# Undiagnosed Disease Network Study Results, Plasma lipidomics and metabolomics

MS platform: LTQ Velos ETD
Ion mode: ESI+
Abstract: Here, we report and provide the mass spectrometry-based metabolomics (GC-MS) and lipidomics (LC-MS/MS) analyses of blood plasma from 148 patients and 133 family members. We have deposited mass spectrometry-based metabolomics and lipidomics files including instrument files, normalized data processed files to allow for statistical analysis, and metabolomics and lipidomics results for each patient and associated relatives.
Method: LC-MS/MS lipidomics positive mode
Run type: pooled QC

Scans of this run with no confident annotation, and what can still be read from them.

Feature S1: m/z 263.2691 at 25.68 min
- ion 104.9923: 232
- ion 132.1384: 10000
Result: Ion formula probably C14H35N2O2+. Estimated probability 0.74.
Assigned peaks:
m/z 132.1384 C7H18NO+

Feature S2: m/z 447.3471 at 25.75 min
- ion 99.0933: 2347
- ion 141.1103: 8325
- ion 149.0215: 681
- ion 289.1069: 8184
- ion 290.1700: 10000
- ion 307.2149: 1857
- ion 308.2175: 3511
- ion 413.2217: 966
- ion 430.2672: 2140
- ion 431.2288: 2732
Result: Ion formula probably C28H47O4+. This scan alone may not settle the call. Much of the strong signal is not assigned to this ion.

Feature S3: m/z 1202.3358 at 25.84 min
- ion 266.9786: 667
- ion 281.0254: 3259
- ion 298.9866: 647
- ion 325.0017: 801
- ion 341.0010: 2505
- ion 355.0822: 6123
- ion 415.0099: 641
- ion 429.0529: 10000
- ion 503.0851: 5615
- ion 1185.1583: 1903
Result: Likely siloxane background ion. This scan alone may not settle the call. Estimated probability 0.93.

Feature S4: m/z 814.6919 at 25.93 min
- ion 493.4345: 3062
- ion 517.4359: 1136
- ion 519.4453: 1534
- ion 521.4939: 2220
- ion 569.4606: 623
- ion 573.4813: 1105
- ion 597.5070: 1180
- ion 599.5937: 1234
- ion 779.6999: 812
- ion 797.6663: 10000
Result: Ion formula probably C51H92NO6+.
Assigned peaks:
m/z 521.4939 C34H65O3+
m/z 597.5070 C36H69O6+
m/z 797.6663 C51H89O6+ (loss of NH3)

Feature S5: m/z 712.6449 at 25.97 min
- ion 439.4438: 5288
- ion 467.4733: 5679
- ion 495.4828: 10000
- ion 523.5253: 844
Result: Composition C43H86NO6+; not identified further. This scan alone may not settle the call.

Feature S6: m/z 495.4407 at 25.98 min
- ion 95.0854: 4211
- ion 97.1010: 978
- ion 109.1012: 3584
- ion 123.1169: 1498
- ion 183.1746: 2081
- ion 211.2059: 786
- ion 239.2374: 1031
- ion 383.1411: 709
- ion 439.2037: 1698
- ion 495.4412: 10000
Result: Ion formula probably C31H59O4+.
Assigned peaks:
m/z 95.0854 C7H11+
m/z 97.1010 C7H13+
m/z 109.1012 C8H13+
m/z 123.1169 C9H15+
m/z 183.1746 C12H23O+
m/z 211.2059 C14H27O+
m/z 239.2374 C16H31O+
m/z 495.4412 C31H59O4+ precursor

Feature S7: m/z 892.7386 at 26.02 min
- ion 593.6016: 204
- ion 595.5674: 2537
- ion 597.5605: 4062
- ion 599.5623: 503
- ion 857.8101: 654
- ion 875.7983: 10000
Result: Ion formula probably C57H98NO6+. Much of the strong signal is not assigned to this ion.

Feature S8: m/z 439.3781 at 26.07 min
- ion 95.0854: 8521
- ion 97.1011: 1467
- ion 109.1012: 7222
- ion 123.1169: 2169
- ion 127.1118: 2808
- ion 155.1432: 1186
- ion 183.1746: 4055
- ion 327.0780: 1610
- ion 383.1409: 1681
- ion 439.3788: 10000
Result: Ion formula probably C27H51O4+. Class: Glycerolipids. Estimated probability 0.80.
Assigned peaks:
m/z 95.0854 C7H11+
m/z 97.1011 C7H13+
m/z 109.1012 C8H13+
m/z 123.1169 C9H15+
m/z 127.1118 C8H15O+
m/z 155.1432 C10H19O+
m/z 183.1746 C12H23O+
m/z 439.3788 C27H51O4+ precursor

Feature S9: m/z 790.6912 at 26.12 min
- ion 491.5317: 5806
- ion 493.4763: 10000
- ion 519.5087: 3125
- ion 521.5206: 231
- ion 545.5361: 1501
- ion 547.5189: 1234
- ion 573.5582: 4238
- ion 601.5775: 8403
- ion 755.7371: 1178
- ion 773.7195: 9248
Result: Composition C49H92NO6+; not identified further. This scan alone may not settle the call.

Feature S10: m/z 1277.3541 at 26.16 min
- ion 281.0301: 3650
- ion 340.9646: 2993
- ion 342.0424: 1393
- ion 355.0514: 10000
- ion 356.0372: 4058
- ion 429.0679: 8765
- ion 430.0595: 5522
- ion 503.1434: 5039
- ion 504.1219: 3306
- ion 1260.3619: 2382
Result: Likely siloxane background ion. This scan alone may not settle the call. Estimated probability 0.93.

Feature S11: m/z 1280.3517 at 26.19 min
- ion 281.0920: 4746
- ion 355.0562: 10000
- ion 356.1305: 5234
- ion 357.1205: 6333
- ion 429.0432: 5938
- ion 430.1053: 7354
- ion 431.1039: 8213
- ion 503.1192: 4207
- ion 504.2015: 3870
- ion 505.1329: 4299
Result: Likely siloxane background ion. This scan alone may not settle the call. Estimated probability 0.93.

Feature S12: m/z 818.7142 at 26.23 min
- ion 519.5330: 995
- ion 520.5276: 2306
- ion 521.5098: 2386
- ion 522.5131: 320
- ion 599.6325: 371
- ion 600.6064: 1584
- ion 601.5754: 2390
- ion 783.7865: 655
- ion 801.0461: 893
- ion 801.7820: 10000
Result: Ion formula probably C51H94NO6+. What was isolated is the M+2 isotope of that ion.

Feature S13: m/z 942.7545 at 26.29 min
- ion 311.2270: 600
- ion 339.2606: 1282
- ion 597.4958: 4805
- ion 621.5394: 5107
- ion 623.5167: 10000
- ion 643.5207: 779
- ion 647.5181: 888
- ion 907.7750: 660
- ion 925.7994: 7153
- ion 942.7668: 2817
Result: Ion formula probably C61H100NO6+. Class: Glycerolipids. Estimated probability 0.80.
Assigned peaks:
m/z 621.5394 C46H69+
m/z 623.5167 C45H67O+

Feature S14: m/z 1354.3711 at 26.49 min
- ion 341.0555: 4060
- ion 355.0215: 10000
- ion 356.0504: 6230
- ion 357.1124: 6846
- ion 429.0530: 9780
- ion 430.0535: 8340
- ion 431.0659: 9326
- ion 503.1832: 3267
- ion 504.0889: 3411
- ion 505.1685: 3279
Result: Likely siloxane background ion. This scan alone may not settle the call. Estimated probability 0.93.

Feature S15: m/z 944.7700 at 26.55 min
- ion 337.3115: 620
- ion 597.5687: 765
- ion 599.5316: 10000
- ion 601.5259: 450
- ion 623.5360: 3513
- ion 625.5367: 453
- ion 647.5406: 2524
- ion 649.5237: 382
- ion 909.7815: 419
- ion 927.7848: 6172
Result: Composition C61H102NO6+; not identified further. This scan alone may not settle the call.

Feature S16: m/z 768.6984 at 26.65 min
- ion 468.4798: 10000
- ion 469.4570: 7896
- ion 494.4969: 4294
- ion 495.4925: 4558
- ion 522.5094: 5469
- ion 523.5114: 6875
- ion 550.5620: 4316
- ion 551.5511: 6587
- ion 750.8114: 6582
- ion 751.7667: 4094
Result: Ion formula probably C47H92NO6+. What was isolated is the M+2 isotope of that ion.

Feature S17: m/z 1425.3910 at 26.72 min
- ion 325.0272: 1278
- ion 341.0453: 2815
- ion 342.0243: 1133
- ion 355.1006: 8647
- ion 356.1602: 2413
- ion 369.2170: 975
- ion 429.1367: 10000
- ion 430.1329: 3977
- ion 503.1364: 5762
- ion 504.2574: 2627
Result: Likely siloxane background ion. This scan alone may not settle the call. Estimated probability 0.93.

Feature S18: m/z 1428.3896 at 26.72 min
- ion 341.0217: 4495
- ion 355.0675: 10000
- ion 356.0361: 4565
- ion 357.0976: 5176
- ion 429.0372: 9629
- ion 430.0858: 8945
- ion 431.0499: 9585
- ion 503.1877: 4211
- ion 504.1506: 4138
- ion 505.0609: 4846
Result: Likely siloxane background ion. This scan alone may not settle the call. Estimated probability 0.93.

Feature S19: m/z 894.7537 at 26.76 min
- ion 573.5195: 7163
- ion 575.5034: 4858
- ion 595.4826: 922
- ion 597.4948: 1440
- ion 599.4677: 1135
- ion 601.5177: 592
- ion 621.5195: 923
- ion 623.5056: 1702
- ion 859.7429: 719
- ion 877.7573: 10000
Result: Composition C57H100NO6+; not identified further.

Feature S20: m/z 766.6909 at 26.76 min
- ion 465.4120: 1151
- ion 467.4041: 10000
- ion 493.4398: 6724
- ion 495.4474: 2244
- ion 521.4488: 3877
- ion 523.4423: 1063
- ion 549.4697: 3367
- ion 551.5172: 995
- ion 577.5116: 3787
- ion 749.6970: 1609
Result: Composition C47H92NO6+; not identified further. This scan alone may not settle the call. Much of the strong signal is not assigned to this ion.

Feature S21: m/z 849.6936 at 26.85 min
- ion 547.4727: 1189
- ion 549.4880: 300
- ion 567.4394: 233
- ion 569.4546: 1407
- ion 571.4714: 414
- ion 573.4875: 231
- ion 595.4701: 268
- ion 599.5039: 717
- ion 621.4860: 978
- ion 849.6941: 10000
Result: Ion formula probably C53H94NaO6+.
Assigned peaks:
m/z 621.4860 C39H66NaO4+
m/z 849.6941 C53H94NaO6+ precursor

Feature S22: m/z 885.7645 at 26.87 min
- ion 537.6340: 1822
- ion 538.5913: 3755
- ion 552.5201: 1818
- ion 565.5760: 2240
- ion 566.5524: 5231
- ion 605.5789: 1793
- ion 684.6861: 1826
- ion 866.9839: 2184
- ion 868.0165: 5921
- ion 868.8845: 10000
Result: Ion formula probably C55H101N2O6+. Another ion of the same compound would help confirm this.

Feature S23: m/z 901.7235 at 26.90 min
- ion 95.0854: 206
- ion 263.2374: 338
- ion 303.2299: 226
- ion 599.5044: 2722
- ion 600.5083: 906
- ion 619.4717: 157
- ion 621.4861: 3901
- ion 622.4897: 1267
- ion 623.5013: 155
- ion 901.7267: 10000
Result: Ion formula probably C57H98NaO6+.
Assigned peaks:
m/z 95.0854 C7H11+
m/z 263.2374 C18H31O+
m/z 303.2299 C18H32NaO2+
m/z 901.7267 C57H98NaO6+ precursor

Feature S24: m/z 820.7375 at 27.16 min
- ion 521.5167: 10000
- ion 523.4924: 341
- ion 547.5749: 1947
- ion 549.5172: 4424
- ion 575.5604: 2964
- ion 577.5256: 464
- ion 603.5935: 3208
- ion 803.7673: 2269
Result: Composition C51H98NO6+; not identified further. Class: Glycerolipids. This scan alone may not settle the call. Estimated probability 0.94.

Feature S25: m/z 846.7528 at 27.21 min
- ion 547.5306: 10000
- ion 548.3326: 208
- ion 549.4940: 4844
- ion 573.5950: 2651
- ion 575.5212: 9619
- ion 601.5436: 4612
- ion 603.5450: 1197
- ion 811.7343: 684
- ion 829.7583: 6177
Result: Composition C53H100NO6+; not identified further. This scan alone may not settle the call.

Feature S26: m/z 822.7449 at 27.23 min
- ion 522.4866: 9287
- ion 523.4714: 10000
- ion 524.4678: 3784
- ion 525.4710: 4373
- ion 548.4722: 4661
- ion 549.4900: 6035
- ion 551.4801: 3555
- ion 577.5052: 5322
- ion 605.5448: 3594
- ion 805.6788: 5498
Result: Ion formula probably C51H98NO6+. What was isolated is the M+2 isotope of that ion. Estimated probability 0.80.

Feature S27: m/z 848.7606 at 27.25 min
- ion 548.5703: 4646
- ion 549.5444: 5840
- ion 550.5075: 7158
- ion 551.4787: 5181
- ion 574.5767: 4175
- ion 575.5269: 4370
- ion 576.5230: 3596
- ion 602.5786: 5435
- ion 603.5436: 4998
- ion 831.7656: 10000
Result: Ion formula probably C53H100NO6+. What was isolated is the M+2 isotope of that ion.

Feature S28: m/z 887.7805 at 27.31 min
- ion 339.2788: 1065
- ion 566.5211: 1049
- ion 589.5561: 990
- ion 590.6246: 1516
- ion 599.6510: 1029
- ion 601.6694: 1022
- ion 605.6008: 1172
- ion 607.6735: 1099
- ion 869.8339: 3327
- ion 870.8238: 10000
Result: Ion formula probably C55H103N2O6+. Another ion of the same compound would help confirm this.

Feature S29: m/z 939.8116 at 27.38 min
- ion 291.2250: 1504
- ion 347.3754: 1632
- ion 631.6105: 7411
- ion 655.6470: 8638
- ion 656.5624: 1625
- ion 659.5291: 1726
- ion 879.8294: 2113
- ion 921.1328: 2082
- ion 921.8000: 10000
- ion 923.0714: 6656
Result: Ion formula probably C59H107N2O6+. Another ion of the same compound would help confirm this. Estimated probability 0.70.
Assigned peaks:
m/z 631.6105 C41H79N2O2+
m/z 656.5624 C42H74NO4+
m/z 921.8000 C59H105N2O5+ (loss of H2O)

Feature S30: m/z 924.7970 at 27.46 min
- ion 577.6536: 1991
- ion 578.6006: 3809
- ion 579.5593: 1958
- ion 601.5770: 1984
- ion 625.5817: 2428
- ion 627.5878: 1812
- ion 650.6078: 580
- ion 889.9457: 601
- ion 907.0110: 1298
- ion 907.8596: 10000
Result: Composition C59H106NO6+; not identified further. This scan alone may not settle the call.
